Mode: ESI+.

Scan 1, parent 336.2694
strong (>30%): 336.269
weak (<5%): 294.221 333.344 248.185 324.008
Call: Tentative composition C24H34N+. Retention 13.4 min.

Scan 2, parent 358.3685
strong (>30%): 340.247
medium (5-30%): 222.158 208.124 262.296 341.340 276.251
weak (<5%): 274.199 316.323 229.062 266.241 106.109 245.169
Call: Tentative composition C22H48NO2+. Some main peaks are unassigned, so the spectrum may be mixed. Retention 13.5 min.

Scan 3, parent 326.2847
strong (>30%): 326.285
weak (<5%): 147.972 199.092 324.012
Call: Tentative composition C23H36N+. This scan alone may not settle the call. Retention 13.4 min.

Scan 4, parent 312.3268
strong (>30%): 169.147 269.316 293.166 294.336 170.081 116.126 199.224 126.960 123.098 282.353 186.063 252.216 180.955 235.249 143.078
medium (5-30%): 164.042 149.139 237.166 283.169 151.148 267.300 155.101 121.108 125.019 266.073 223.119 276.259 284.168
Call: Tentative composition C20H42NO+. Some main peaks are unassigned, so the spectrum may be mixed. Retention 13.5 min.

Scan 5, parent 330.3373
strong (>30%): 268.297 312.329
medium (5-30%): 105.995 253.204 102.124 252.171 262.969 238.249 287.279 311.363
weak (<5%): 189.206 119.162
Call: Tentative composition C20H44NO2+. Some main peaks are unassigned, so the spectrum may be mixed. Retention 13.3 min.

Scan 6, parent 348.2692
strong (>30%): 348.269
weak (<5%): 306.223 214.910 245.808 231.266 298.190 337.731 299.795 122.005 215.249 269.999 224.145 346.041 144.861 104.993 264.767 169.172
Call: Tentative composition C25H34N+. Retention 13.5 min.

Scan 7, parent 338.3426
strong (>30%): 338.342 [C22H44NO+ precursor]
weak (<5%): 256.264 [C16H34NO+ loss of C6H10] 321.316 [C22H41O+ loss of NH3] 303.307 97.101 [C7H13+] 142.122 198.185 163.148 [C12H19+ loss of C10H25NO]
Call: A weak lead: FA 22:1 amide, C22H43NO, [M+H]+. Confidence 0.67. Retention 13.4 min.

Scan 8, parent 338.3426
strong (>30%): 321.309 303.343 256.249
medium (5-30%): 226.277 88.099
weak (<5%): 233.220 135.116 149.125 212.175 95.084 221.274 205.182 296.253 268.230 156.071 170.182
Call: The ion is C22H44NO+. This scan alone may not settle the call. Some main peaks are unassigned, so the spectrum may be mixed. Retention 13.4 min.

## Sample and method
Organism or sample type: Homo sapiens
Acquired on: LTQ Orbitrap Velos
Preparation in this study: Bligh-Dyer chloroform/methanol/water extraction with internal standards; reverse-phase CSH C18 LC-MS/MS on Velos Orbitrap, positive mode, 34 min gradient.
Sample: treatment: viral protein orf9b plasmid; strain: HEK293T; material: cells; time: 48 h
Study: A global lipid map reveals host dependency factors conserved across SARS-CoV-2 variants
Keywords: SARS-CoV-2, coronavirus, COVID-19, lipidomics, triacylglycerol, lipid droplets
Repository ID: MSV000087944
